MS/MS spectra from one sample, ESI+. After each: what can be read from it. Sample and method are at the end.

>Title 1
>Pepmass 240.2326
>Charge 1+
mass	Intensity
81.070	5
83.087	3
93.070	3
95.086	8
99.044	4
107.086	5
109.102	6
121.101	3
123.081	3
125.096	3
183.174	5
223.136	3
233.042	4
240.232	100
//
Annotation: Tentative composition C15H30NO+. Eluted at 4.4 min.

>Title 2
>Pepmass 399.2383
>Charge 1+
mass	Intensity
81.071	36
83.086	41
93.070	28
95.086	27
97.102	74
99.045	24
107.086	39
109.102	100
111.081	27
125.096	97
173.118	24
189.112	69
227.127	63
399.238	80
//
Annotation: Likely formula C21H34O7 ([M+H]+, ion C21H35O7+). Eluted at 4.4 min.
Assigned peaks: 81.071 C6H9+; 83.086 C6H11+; 93.070 C7H9+; 95.086 C7H11+; 97.102 C7H13+; 99.045 C5H7O2+; 107.086 C8H11+; 109.102 C8H13+; 111.081 C7H11O+; 125.096 C8H13O+; 173.118 C9H17O3+; 189.112 C9H17O4+; 227.127 C12H19O4+; 399.238 C21H35O7+ precursor

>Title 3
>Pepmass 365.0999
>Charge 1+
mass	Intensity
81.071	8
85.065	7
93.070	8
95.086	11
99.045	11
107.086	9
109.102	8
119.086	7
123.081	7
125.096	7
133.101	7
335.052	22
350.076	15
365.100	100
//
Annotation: Tentative composition C19H18NaO6+. Eluted at 4.5 min.
Assigned peaks: 81.071 C6H9+; 85.065 C5H9O+; 93.070 C7H9+; 95.086 C7H11+; 99.045 C5H7O2+; 107.086 C8H11+; 109.102 C8H13+; 119.086 C9H11+; 125.096 C8H13O+; 133.101 C10H13+; 335.052 C17H12NaO6+ loss of C2H6; 350.076 C18H15NaO6+•; 365.100 C19H18NaO6+ precursor

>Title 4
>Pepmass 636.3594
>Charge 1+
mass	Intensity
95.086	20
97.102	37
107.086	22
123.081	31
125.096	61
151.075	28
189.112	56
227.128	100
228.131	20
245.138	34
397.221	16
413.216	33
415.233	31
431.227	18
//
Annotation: Tentative composition C30H54NO13+. Eluted at 4.5 min.
Assigned peaks: 95.086 C7H11+; 97.102 C7H13+; 107.086 C8H11+; 125.096 C8H13O+; 151.075 C9H11O2+; 189.112 C9H17O4+; 227.128 C12H19O4+; 245.138 C12H21O5+; 413.216 C21H33O8+; 415.233 C21H35O8+; 431.227 C21H35O9+

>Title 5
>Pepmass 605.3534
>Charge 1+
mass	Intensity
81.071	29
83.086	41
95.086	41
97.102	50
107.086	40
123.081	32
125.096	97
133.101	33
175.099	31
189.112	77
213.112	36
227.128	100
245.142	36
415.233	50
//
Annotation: Likely formula C30H52O12 ([M+H]+, ion C30H53O12+). Eluted at 4.5 min.
Assigned peaks: 81.071 C6H9+; 83.086 C6H11+; 95.086 C7H11+; 97.102 C7H13+; 107.086 C8H11+; 125.096 C8H13O+; 133.101 C10H13+; 189.112 C9H17O4+; 213.112 C11H17O4+; 227.128 C12H19O4+; 415.233 C21H35O8+

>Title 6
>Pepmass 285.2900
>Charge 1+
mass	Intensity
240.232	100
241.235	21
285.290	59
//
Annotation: Likely N-[3-(Dimethylamino)propyl]dodecanamide, CCCCCCCCCCCC(=O)NCCCN(C)C or a close isomer (C17H36N2O, [M+H]+). Eluted at 4.5 min.
Assigned peaks: 240.232 C15H30NO+ loss of C2H7N; 285.290 C17H37N2O+ precursor
Chance of each structure for C17H36N2O [M+H]+: N-[3-(Dimethylamino)propyl]dodecanamide, CCCCCCCCCCCC(=O)NCCCN(C)C (0.90); something else (0.10)

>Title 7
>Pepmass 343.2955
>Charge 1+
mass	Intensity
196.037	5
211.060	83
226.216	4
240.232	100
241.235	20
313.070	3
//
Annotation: The ion is C19H39N2O3+. Some main peaks are unassigned, so the spectrum may be mixed. Eluted at 4.6 min.

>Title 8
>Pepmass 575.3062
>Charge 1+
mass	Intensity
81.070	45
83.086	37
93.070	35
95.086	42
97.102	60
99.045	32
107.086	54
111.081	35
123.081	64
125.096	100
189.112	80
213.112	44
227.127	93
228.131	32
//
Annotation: Tentative composition C28H47O12+. Eluted at 4.7 min.
Assigned peaks: 81.070 C6H9+; 83.086 C6H11+; 93.070 C7H9+; 95.086 C7H11+; 97.102 C7H13+; 99.045 C5H7O2+; 107.086 C8H11+; 111.081 C7H11O+; 125.096 C8H13O+; 189.112 C9H17O4+; 213.112 C11H17O4+; 227.127 C12H19O4+

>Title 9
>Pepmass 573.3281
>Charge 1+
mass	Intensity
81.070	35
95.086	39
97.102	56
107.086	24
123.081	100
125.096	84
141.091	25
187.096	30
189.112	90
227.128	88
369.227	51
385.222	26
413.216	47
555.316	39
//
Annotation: Candidate ion formulas, none certain: C29H49O11+ 0.75; C30H45N4O7+ 0.19. Under C29H49O11+: assigned ions: 555.316 C29H47O10+, 413.216 C21H33O8+, 385.222 C20H33O7+, 369.227 C20H33O6+, 227.128 C12H19O4+, 189.112 C9H17O4+, 187.096 C9H15O4+, 141.091 C8H13O2+, 125.096 C8H13O+, 107.086 C8H11+, 97.102 C7H13+, 95.086 C7H11+, 81.070 C6H9+. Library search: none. Eluted at 4.7 min.

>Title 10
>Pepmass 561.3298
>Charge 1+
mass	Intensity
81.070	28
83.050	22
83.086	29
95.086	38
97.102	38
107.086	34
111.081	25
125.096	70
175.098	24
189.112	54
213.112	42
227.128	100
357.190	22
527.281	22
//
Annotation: Tentative composition C28H49O11+. Eluted at 4.7 min.
Assigned peaks: 81.070 C6H9+; 83.050 C5H7O+; 83.086 C6H11+; 95.086 C7H11+; 97.102 C7H13+; 107.086 C8H11+; 111.081 C7H11O+; 125.096 C8H13O+; 189.112 C9H17O4+; 213.112 C11H17O4+; 227.128 C12H19O4+; 357.190 C18H29O7+

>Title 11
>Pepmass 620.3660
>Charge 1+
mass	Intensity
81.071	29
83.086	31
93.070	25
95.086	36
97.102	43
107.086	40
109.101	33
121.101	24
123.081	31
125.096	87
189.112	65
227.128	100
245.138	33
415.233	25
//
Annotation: Tentative composition C30H54NO12+. Eluted at 4.8 min.
Assigned peaks: 81.071 C6H9+; 83.086 C6H11+; 93.070 C7H9+; 95.086 C7H11+; 97.102 C7H13+; 107.086 C8H11+; 109.101 C8H13+; 121.101 C9H13+; 125.096 C8H13O+; 189.112 C9H17O4+; 227.128 C12H19O4+; 245.138 C12H21O5+; 415.233 C21H35O8+

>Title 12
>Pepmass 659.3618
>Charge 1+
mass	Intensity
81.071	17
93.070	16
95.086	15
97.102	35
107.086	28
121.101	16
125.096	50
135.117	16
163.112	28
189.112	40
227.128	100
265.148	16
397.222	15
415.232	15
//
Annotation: Candidate ion formulas, none certain: C37H55O8S+ 0.54; C33H55O13+ 0.11. The first would be C37H54O8S as [M+H]+. Under C37H55O8S+: peaks explained: 397.222 C21H33O7+, 265.148 C12H25O4S+, 227.128 C12H19O4+, 189.112 C9H17O4+, 163.112 C11H15O+, 135.117 C10H15+, 125.096 C8H13O+, 121.101 C9H13+, 107.086 C8H11+, 97.102 C7H13+, 95.086 C7H11+, 93.070 C7H9+, 81.071 C6H9+. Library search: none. Eluted at 4.8 min.

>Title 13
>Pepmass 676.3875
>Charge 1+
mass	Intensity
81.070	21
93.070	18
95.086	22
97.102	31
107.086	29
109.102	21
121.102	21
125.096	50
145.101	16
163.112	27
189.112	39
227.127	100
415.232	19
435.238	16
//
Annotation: By mass alone: 145.101 C11H13+, 125.096 C8H13O+, 121.102 C9H13+, 109.102 C8H13+, 107.086 C8H11+, 97.102 C7H13+, 95.086 C7H11+, 93.070 C7H9+, 81.070 C6H9+. Candidate ion formulas, none certain: C33H58NO13+ 0.09. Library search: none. Eluted at 4.8 min.

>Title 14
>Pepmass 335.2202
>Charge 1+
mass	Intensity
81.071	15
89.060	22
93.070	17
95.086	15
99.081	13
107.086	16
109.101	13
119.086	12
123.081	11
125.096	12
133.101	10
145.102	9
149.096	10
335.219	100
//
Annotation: Tentative composition C18H32NaO4+. Eluted at 4.8 min.
Assigned peaks: 81.071 C6H9+; 93.070 C7H9+; 95.086 C7H11+; 99.081 C6H11O+; 107.086 C8H11+; 109.101 C8H13+; 119.086 C9H11+; 125.096 C8H13O+; 133.101 C10H13+; 145.102 C11H13+; 149.096 C10H13O+; 335.219 C18H32NaO4+ precursor

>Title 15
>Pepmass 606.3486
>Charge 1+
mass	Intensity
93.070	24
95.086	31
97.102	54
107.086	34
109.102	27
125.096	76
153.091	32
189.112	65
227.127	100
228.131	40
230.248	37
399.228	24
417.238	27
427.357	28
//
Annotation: The ion is C29H52NO12+. Likely class: Glycerolipids. A better scan would help confirm this. Eluted at 4.9 min.
Assigned peaks: 93.070 C7H9+; 95.086 C7H11+; 97.102 C7H13+; 107.086 C8H11+; 109.102 C8H13+; 125.096 C8H13O+; 153.091 C9H13O2+; 189.112 C9H17O4+; 227.127 C12H19O4+; 230.248 C14H32NO+; 417.238 C20H35NO8+•

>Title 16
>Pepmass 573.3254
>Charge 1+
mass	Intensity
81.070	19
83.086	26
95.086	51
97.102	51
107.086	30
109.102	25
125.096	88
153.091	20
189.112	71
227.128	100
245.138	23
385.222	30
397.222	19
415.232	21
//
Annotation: Candidate ion formulas, none certain: C29H49O11+ 0.51; C27H50NaO11+ 0.10. Under C29H49O11+: fragment formulas: 415.232 C21H35O8+, 397.222 C21H33O7+, 385.222 C20H33O7+, 245.138 C12H21O5+, 227.128 C12H19O4+, 189.112 C9H17O4+, 153.091 C9H13O2+, 125.096 C8H13O+, 109.102 C8H13+, 107.086 C8H11+, 97.102 C7H13+, 95.086 C7H11+, 83.086 C6H11+, 81.070 C6H9+. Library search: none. Eluted at 4.9 min.

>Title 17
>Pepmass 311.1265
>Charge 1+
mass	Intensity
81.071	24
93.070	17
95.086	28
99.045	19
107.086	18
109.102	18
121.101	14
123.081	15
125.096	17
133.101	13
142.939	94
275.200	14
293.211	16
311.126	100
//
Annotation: By mass alone: 133.101 C10H13+, 125.096 C8H13O+, 121.101 C9H13+, 109.102 C8H13+, 107.086 C8H11+, 99.045 C5H7O2+, 95.086 C7H11+, 93.070 C7H9+, 81.071 C6H9+. Formula: undetermined. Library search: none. Eluted at 4.9 min.

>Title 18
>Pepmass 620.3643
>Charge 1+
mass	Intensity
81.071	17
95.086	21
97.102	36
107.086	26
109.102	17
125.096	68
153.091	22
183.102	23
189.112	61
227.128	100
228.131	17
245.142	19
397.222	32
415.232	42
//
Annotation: Tentative composition C30H54NO12+. Eluted at 5.0 min.
Assigned peaks: 81.071 C6H9+; 95.086 C7H11+; 97.102 C7H13+; 107.086 C8H11+; 109.102 C8H13+; 125.096 C8H13O+; 153.091 C9H13O2+; 183.102 C10H15O3+; 189.112 C9H17O4+; 227.128 C12H19O4+; 245.142 C15H19NO2+•; 397.222 C21H33O7+; 415.232 C21H35O8+

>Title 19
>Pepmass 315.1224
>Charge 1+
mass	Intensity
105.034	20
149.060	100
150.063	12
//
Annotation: Likely Diethylene glycol dibenzoate, O=C(OCCOCCOC(=O)c1ccccc1)c1ccccc1 or a close isomer (C18H18O5, [M+H]+). Eluted at 5.0 min.
Assigned peaks: 105.034 C7H5O+; 149.060 C9H9O2+
Chance of each structure for C18H18O5 [M+H]+: Diethylene glycol dibenzoate, O=C(OCCOCCOC(=O)c1ccccc1)c1ccccc1 (0.42); something else (0.58)

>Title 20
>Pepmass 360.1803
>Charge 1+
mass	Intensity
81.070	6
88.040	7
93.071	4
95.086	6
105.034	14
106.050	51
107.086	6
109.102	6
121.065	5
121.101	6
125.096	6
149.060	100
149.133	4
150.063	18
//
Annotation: Candidate ion formulas, none certain: C20H26NO5+ 0.89. Under C20H26NO5+: main product ions: 149.060 C9H9O2+, 125.096 C8H13O+, 121.101 C9H13+, 121.065 C8H9O+, 109.102 C8H13+, 107.086 C8H11+, 106.050 C3H8NO3+, 105.034 C7H5O+, 95.086 C7H11+, 93.071 C7H9+, 88.040 C3H6NO2+, 81.070 C6H9+. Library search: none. Eluted at 5.0 min.

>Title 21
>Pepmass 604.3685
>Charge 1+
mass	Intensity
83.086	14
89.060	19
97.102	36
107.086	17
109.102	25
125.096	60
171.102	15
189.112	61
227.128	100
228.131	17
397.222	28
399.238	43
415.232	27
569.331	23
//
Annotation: Tentative composition C30H54NO11+. Eluted at 5.1 min.
Assigned peaks: 83.086 C6H11+; 89.060 C4H9O2+; 97.102 C7H13+; 107.086 C8H11+; 109.102 C8H13+; 125.096 C8H13O+; 171.102 C9H15O3+; 189.112 C9H17O4+; 227.128 C12H19O4+; 397.222 C21H33O7+; 399.238 C21H35O7+; 415.232 C21H35O8+; 569.331 C30H49O10+ loss of H2O + NH3

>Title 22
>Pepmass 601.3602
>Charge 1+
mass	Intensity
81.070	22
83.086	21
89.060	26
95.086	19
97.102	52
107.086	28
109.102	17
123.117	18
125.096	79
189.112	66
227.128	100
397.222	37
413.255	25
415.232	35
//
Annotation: Tentative composition C31H53O11+. Another ion of the same compound would help confirm this. Eluted at 5.1 min.
Assigned peaks: 81.070 C6H9+; 83.086 C6H11+; 89.060 C4H9O2+; 95.086 C7H11+; 97.102 C7H13+; 107.086 C8H11+; 109.102 C8H13+; 123.117 C9H15+; 125.096 C8H13O+; 189.112 C9H17O4+; 227.128 C12H19O4+; 397.222 C21H33O7+; 413.255 C22H37O7+; 415.232 C21H35O8+

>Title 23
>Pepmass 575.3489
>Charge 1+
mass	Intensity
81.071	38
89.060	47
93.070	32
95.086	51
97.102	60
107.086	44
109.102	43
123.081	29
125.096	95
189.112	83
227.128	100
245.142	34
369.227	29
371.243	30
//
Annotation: By mass alone: 125.096 C8H13O+, 109.102 C8H13+, 107.086 C8H11+, 97.102 C7H13+, 95.086 C7H11+, 93.070 C7H9+, 89.060 C4H9O2+, 81.071 C6H9+. Formula: undetermined. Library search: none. Eluted at 5.1 min.

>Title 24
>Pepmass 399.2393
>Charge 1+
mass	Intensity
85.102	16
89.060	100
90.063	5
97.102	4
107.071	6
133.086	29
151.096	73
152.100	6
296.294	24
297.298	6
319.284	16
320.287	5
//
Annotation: Tentatively 2-[2-(2-dodecoxyethoxy)ethoxy]ethyl hydrogen sulfate, CCCCCCCCCCCCOCCOCCOCCOS(=O)(=O)O or a related isomer (C18H38O7S, [M+H]+). Likely class: Organic sulfuric acids and derivatives. Eluted at 5.3 min.
Assigned peaks: 85.102 C6H13+; 89.060 C4H9O2+; 107.071 C4H11O3+; 133.086 C6H13O3+; 151.096 C6H15O4+; 319.284 C18H39O4+ loss of SO3
Chance of each structure for C18H38O7S [M+H]+: 2-[2-(2-dodecoxyethoxy)ethoxy]ethyl hydrogen sulfate, CCCCCCCCCCCCOCCOCCOCCOS(=O)(=O)O (0.63); something else (0.37)

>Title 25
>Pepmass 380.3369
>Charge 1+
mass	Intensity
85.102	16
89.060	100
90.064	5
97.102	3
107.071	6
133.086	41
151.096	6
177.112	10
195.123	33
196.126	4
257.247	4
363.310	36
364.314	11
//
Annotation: Likely 3,6,9,12-Tetraoxatetracosan-1-ol, CCCCCCCCCCCCOCCOCCOCCOCCO or a close isomer (C20H42O5, [M+NH4]+). Likely class: Organooxygen compounds. Eluted at 5.3 min.
Assigned peaks: 85.102 C6H13+; 107.071 C4H11O3+; 151.096 C6H15O4+; 195.123 C8H19O5+; 363.310 C20H43O5+ loss of NH3
Chance of each structure for C20H42O5 [M+NH4]+: 3,6,9,12-Tetraoxatetracosan-1-ol, CCCCCCCCCCCCOCCOCCOCCOCCO (0.82); 2-[2-[2-[2-(3-methylundecoxy)ethoxy]ethoxy]ethoxy]ethanol, CCCCCCCCC(C)CCOCCOCCOCCOCCO (0.06); something else (0.12)

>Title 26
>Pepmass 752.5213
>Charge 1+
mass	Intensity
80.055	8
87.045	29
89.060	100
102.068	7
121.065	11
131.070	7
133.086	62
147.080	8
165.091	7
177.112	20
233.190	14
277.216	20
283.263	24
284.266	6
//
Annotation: By mass alone: 133.086 C6H13O3+, 131.070 C6H11O3+, 121.065 C8H9O+, 89.060 C4H9O2+, 87.045 C4H7O2+. Formula: undetermined. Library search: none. Eluted at 5.3 min.

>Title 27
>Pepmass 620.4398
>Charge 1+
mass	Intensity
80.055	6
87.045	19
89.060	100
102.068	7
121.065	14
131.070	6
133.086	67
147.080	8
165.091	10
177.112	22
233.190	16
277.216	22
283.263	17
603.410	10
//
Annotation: Tentatively CCCCCCCCc1ccc(OCCOCCOCCOCCOCCOCCOCCOCCOCCO)cc1 or a related isomer (C32H58O10, [M+NH4]+). Eluted at 5.4 min.
Assigned peaks: 87.045 C4H7O2+; 89.060 C4H9O2+; 121.065 C8H9O+; 131.070 C6H11O3+; 133.086 C6H13O3+; 147.080 C10H11O+; 165.091 C10H13O2+; 177.112 C8H17O4+; 233.190 C16H25O+; 277.216 C18H29O2+; 283.263 C18H35O2+; 603.410 C32H59O10+ loss of NH3
Chance of each structure for C32H58O10 [M+NH4]+: CCCCCCCCc1ccc(OCCOCCOCCOCCOCCOCCOCCOCCOCCO)cc1 (0.18); Igepal CA, CC(C)(C)CC(C)(C)c1ccc(OCCOCCOCCOCCOCCOCCOCCOCCOCCO)cc1 (0.17); something else (0.65)

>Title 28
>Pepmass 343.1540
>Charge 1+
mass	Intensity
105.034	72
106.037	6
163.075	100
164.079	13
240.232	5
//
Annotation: Tentatively Di(propylene glycol) dibenzoate, CC(COCC(C)OC(=O)c1ccccc1)OC(=O)c1ccccc1 (C20H22O5, [M+H]+). Likely class: Benzene and substituted derivatives. Eluted at 5.4 min.
Assigned peaks: 105.034 C7H5O+; 163.075 C10H11O2+
Chance of each structure for C20H22O5 [M+H]+: Di(propylene glycol) dibenzoate, CC(COCC(C)OC(=O)c1ccccc1)OC(=O)c1ccccc1 (0.61); 2-(2-benzoyloxypropoxy)propyl benzoate, CC(COC(=O)c1ccccc1)OCC(C)OC(=O)c1ccccc1 (0.11); 3-(3-benzoyloxypropoxy)propyl benzoate, O=C(OCCCOCCCOC(=O)c1ccccc1)c1ccccc1 (0.10); 2-(1-benzoyloxypropan-2-yloxy)propyl benzoate, CC(COC(=O)c1ccccc1)OC(C)COC(=O)c1ccccc1 (0.09); something else (0.09)

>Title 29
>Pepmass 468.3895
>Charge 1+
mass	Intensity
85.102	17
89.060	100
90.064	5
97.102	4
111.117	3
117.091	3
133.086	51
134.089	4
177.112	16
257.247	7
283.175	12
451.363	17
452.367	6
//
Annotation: Likely formula C24H50O7 ([M+NH4]+, ion C24H54NO7+). Likely class: Organooxygen compounds. Eluted at 5.4 min.
Assigned peaks: 85.102 C6H13+; 257.247 C16H33O2+; 283.175 C12H27O7+; 451.363 C24H51O7+ loss of NH3
Chance of each structure for C24H50O7 [M+NH4]+: Hexaethylene glycol monododecyl ether, CCCCCCCCCCCCOCCOCCOCCOCCOCCOCCO (0.38); CCCCCCCCCCC(C)OCCOCCOCCOCCOCCOCCO (in silico) (0.05); something else (0.57)

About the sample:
Source: Homo sapiens
Acquired on: Q Exactive
Preparation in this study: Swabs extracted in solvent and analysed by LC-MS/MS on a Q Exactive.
This injection: material: skin swab; area: right
Title: MS Group 3 through 3
Tags: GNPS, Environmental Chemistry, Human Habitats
